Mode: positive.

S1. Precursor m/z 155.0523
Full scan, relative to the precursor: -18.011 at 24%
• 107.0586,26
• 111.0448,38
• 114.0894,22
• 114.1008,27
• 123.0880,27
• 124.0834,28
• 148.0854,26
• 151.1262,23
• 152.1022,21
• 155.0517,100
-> No formula scored well. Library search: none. RT 4.0 min. Energy setting: 10.

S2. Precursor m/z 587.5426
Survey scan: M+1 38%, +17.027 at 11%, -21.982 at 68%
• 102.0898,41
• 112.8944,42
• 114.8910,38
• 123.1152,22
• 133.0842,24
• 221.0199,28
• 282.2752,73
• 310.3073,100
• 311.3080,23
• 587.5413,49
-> Ion formula C36H72N2NaO2+; adduct and structure open. Another ion of the same compound would help confirm this. RT 3.8 min. Energy setting: 45.

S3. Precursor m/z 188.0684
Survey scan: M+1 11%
• 113.1055,12
• 114.1014,17
• 115.0849,12
• 118.0633,29 = C8H8N+
• 144.0788,28 = C10H10N+
• 146.0582,100 = C9H8NO+
• 147.0612,13
• 184.1204,8
• 185.1361,15
• 188.0685,39 = precursor
-> Best ion formula, uncertain: C11H10NO2+. (p = 0.87). RT 4.6 min. Energy setting: 13.

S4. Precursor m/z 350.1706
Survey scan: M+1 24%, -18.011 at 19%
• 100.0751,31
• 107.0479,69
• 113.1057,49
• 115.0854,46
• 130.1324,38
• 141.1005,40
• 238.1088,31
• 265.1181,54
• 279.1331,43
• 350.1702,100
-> Small ions: 130.1324 C6H16N3+, 115.0854 C5H11N2O+, 113.1057 C6H13N2+, 100.0751 C5H10NO+. No formula scored well. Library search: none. RT 4.5 min. Energy setting: 26.

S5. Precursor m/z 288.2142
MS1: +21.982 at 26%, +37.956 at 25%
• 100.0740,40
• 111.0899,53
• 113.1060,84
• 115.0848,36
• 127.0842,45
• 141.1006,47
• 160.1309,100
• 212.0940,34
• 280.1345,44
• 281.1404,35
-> Best ion formula, uncertain: C15H30NO4+. This scan alone may not settle the call. Much of the strong signal is not assigned to this ion. RT 4.5 min. Energy setting: 21.

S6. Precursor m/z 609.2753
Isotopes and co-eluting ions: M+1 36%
• 113.1059,34 = C6H13N2+
• 115.0845,16
• 174.0889,82 = C11H12NO+
• 195.0625,100 = C10H11O4+ (piece *C(=O)c1cc(OC)c(OC)c(OC)c1)
• 196.0661,13
• 238.1069,18 = C15H14N2O+•
• 266.1017,14 = C13H16NO5+
• 307.1638,14 = C16H23N2O4+
• 310.3079,14
• 397.2093,12 = C23H29N2O4+
-> [M+H]+ of C33H40N2O9, probably Reserpine, COC(=O)C1C2CC3c4[nH]c5cc(OC)ccc5c4CCN3CC2CC(OC(=O)c2cc(OC)c(OC)c(OC)c2)C1OC. (p = 0.73). RT 4.7 min. Energy setting: 46.
Candidates for C33H40N2O9 [M+H]+, with the chance of each: Reserpine, COC(=O)C1C2CC3c4[nH]c5cc(OC)ccc5c4CCN3CC2CC(OC(=O)c2cc(OC)c(OC)c(OC)c2)C1OC 73% | Methoserpidine, COC(=O)C1C2CC3c4[nH]c5ccc(OC)cc5c4CCN3CC2CC(OC(=O)c2cc(OC)c(OC)c(OC)c2)C1OC 21% | something else 6%

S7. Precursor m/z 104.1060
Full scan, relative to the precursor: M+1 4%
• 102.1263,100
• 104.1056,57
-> Best ion formula, uncertain: C5H14NO+. May be an in-source fragment. Much of the strong signal is not assigned to this ion. RT 4.7 min. Energy setting: 6.

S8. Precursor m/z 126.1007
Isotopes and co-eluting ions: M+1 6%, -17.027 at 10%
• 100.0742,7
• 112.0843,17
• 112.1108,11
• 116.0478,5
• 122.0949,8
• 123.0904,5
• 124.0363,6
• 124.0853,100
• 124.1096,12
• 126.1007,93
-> Small ions: 124.0853 C6H10N3+. No formula scored well. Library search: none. RT 4.2 min. Energy setting: 8.

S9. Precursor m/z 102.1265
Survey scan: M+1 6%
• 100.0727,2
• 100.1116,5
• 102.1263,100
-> Best ion formula, uncertain: C6H16N+. RT 4.7 min. Energy setting: 6.

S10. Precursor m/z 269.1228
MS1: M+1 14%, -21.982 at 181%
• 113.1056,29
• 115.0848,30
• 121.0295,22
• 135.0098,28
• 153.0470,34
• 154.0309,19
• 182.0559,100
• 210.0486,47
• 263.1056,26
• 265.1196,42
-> Best ion formula, uncertain: C14H18N2NaO2+. Another ion of the same compound would help confirm this. RT 4.7 min. Energy setting: 19.

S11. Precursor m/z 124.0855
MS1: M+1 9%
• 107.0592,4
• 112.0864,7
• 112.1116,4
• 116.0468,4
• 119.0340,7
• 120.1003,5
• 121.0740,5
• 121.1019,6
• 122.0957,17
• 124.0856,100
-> Neutral losses: NH3 to 107.0592. Small ions: 107.0592 C6H7N2+. No formula scored well. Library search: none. RT 3.5 min. Energy setting: 7.

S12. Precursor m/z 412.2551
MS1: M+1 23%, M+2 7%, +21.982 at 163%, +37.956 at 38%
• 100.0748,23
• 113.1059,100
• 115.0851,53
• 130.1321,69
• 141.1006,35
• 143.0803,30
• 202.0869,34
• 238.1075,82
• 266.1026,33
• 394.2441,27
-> Neutral losses: H2O to 394.2441. Small ions: 143.0803 C6H11N2O2+, 130.1321 C6H16N3+, 115.0851 C5H11N2O+, 113.1059 C6H13N2+. No formula scored well. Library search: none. RT 5.0 min. Energy setting: 31.

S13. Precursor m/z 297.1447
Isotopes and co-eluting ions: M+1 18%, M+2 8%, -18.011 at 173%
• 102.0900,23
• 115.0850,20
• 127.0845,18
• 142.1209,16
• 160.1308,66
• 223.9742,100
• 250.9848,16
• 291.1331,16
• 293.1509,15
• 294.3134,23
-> Small ions: 115.0850 C5H11N2O+. No formula scored well. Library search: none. RT 4.2 min. Energy setting: 21.

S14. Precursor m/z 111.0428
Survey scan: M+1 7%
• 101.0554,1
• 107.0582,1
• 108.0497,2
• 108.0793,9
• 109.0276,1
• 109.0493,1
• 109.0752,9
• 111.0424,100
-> Best ion formula, uncertain: C6H7O2+. May be an in-source fragment. RT 3.1 min. Energy setting: 6.

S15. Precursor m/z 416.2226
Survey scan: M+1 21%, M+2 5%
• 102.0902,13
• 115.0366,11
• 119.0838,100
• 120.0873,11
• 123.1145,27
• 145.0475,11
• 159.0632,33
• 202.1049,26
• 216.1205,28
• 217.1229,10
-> Small ions: 119.0838 C9H11+. No formula scored well. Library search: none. RT 3.4 min. Energy setting: 31.

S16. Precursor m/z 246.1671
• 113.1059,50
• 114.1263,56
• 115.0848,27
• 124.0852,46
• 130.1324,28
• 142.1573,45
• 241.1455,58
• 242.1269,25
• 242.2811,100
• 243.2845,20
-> Neutral losses: C5H8O4 to 114.1263. Small ions: 142.1573 C9H20N+, 130.1324 C6H16N3+, 124.0852 C6H10N3+, 114.1263 C7H16N+, 113.1059 C6H13N2+. No formula scored well. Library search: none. RT 5.3 min. Energy setting: 17.

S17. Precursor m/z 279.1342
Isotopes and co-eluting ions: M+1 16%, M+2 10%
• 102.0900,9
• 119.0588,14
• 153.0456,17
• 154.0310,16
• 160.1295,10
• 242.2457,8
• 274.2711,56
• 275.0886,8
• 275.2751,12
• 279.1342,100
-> Small ions: 119.0588 C7H7N2+. No formula scored well. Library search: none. RT 3.5 min. Energy setting: 20.

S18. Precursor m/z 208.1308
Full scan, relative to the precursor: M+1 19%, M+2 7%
• 102.0897,26 = C5H12NO+
• 103.0525,27 = C8H7+
• 107.0476,24 = C7H7O+
• 131.0473,47 = C9H7O+
• 134.0946,11 = C9H12N+
• 149.0576,11 = C9H9O2+
• 158.1159,37 = C8H16NO2+
• 160.1100,53 = C11H14N+
• 202.1782,16
• 208.1310,100
-> Best ion formula, uncertain: C12H18NO2+. This spectrum alone may not be enough to confirm it. (p = 0.78). RT 2.9 min. Energy setting: 14.

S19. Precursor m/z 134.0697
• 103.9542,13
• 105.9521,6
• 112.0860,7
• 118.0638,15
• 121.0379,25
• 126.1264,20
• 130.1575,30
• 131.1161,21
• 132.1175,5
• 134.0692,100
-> No formula scored well. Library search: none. RT 4.6 min. Energy setting: 8.

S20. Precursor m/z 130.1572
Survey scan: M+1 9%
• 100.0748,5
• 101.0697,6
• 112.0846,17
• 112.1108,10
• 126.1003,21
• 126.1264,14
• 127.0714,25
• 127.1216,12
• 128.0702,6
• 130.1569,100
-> No formula scored well. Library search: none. RT 3.5 min. Energy setting: 8.

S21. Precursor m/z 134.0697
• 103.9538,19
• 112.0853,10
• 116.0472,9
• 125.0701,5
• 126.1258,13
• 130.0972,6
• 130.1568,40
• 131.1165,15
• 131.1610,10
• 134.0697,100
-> No formula scored well. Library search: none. RT 4.0 min. Energy setting: 8.

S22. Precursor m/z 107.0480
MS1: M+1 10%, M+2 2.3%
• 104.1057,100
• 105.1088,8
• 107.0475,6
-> Best ion formula, uncertain: C7H7O+. May be an in-source fragment. Much of the strong signal is not assigned to this ion. RT 3.0 min. Energy setting: 6.1.

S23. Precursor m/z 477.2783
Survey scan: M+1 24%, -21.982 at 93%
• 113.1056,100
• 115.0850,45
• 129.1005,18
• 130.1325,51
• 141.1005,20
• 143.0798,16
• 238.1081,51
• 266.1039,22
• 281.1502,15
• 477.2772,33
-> Small ions: 143.0798 C6H11N2O2+, 130.1325 C6H16N3+, 115.0850 C5H11N2O+, 113.1056 C6H13N2+. No formula scored well. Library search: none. RT 5.2 min. Energy setting: 36.

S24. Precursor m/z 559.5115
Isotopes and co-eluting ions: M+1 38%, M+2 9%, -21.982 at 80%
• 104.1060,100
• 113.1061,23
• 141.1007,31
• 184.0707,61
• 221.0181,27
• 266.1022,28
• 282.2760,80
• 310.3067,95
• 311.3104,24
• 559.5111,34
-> Small ions: 113.1061 C6H13N2+, 104.1060 C5H14NO+. No formula scored well. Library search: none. RT 4.4 min. Energy setting: 42.3.

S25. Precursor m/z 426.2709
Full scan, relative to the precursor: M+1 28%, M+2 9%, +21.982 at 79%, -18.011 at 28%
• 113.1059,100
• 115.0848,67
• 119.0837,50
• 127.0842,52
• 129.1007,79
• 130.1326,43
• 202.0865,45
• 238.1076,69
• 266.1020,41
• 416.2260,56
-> Small ions: 130.1326 C6H16N3+, 119.0837 C9H11+, 115.0848 C5H11N2O+, 113.1059 C6H13N2+. No formula scored well. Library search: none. RT 4.8 min. Energy setting: 32.

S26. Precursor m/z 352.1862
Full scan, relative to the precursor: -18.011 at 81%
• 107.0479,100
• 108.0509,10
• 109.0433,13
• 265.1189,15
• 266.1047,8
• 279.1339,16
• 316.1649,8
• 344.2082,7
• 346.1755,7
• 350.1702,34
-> No formula scored well. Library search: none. RT 3.8 min. Energy setting: 26.

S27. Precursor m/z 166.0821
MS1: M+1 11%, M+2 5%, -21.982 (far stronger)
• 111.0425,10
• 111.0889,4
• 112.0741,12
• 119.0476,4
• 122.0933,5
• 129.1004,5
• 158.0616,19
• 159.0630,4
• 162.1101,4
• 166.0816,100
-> Best ion formula, uncertain: C7H13NNaO2+. This scan alone may not settle the call. RT 5.4 min. Energy setting: 11.

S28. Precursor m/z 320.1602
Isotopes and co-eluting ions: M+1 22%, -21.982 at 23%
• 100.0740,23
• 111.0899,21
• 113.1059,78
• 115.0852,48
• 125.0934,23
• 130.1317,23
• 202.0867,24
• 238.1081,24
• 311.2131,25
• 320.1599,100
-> Small ions: 115.0852 C5H11N2O+, 113.1059 C6H13N2+, 111.0899 C6H11N2+. No formula scored well. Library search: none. RT 4.8 min. Energy setting: 23.

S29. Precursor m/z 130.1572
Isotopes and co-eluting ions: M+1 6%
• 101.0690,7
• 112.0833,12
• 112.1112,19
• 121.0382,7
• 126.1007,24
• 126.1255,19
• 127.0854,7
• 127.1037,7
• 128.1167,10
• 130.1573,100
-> No formula scored well. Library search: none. RT 4.5 min. Energy setting: 8.

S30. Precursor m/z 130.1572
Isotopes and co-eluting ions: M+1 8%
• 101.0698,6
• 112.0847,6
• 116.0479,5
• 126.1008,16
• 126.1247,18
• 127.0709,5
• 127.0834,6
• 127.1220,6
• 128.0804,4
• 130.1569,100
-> No formula scored well. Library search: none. RT 2.9 min. Energy setting: 8.

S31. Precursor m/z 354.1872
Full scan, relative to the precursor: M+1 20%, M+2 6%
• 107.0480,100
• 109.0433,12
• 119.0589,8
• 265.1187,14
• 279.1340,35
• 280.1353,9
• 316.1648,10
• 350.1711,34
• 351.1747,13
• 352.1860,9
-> Small ions: 119.0589 C7H7N2+. No formula scored well. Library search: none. RT 3.9 min. Energy setting: 26.

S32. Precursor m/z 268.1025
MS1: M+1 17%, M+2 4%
• 106.0856,6
• 119.0593,7 = C7H7N2+
• 121.0303,5
• 135.0085,6
• 136.0595,100 = C4H10NO4+
• 153.0462,20
• 154.0302,5
• 202.0866,5
• 261.1263,7
• 263.1030,14
-> Best ion formula, uncertain: C10H14N5O4+. (p = 0.60). RT 4.0 min. Energy setting: 19.

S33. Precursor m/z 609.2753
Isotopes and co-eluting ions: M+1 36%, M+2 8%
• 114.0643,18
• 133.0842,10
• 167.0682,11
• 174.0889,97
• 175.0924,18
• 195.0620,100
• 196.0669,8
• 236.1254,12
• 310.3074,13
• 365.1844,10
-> Ion formula C33H41N2O9+; adduct and structure open. RT 3.0 min. Energy setting: 46.

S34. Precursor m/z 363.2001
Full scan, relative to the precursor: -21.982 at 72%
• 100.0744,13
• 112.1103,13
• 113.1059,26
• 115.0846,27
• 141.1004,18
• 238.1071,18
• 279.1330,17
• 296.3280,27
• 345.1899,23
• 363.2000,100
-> Neutral losses: H2O to 345.1899. Small ions: 113.1059 C6H13N2+, 112.1103 C7H14N+. No formula scored well. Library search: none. RT 4.8 min. Energy setting: 27.

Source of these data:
Sample origin: Homo sapiens
MS platform: Agilent 6550 QTOF
Method: HILIC positive mode
Material: follicular fluid
Run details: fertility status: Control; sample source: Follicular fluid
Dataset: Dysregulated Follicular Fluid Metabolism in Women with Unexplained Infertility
